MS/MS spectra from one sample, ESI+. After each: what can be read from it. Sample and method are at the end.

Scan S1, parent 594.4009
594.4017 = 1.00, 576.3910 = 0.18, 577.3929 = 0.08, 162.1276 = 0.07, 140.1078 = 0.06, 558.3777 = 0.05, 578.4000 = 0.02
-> Neutral losses: 2 H2O to 558.3777. Small ions: 162.1276 C11H16N+. Retention 250 s.

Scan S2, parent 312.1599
169.0641 = 1.00 C12H9O+ loss of C7H13NO2, 141.0693 = 0.55 C11H9+ loss of C8H13NO3, 227.0694 = 0.36 C14H11O3+ loss of C5H11N, 197.0576 = 0.31, 199.0761 = 0.17, 131.0491 = 0.12 C9H7O+ loss of C10H15NO2, 142.0717 = 0.11, 103.0543 = 0.10 C8H7+, 170.0669 = 0.10, 149.0601 = 0.08 C9H9O2+ loss of C10H13NO, 112.0737 = 0.08, 312.1584 = 0.06 C19H22NO3+ (precursor), 149.0125 = 0.06, 293.2108 = 0.06, 228.0765 = 0.05, 138.0880 = 0.05, 161.0549 = 0.04, 152.9881 = 0.04
-> The ion is C19H22NO3+. Likely class: Benzodioxoles. This scan alone may not settle the call. Retention 396 s.

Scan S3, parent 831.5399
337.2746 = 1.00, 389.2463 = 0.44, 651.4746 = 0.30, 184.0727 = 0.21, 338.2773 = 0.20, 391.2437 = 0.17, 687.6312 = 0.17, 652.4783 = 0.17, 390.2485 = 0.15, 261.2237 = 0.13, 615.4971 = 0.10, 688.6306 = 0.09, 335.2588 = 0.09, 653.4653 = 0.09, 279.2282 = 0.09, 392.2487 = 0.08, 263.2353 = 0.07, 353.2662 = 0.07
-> Neutral losses: C6H12O6 to 651.4746. Retention 592 s.

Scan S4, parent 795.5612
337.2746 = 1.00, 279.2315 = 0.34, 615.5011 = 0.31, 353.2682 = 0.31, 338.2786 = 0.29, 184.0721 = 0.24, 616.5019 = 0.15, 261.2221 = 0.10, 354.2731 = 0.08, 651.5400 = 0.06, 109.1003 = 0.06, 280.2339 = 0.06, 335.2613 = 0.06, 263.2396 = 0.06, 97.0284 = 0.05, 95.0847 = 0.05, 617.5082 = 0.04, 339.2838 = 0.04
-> Small ions: 109.1003 C8H13+, 97.0284 C5H5O2+, 95.0847 C7H11+. Retention 604 s.

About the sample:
Source given for the study: food metagenome
Mass spectrometer: maXis
Study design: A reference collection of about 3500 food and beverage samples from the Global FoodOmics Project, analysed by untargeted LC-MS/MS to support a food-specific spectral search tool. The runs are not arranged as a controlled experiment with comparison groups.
Run details: extract: ethanol; material: food and beverage; method: C18 RP-UHPLC, Bruker maXis Impact Q-TOF, positive mode LC-MS/MS
Project: Global Foodomics dataset 3500
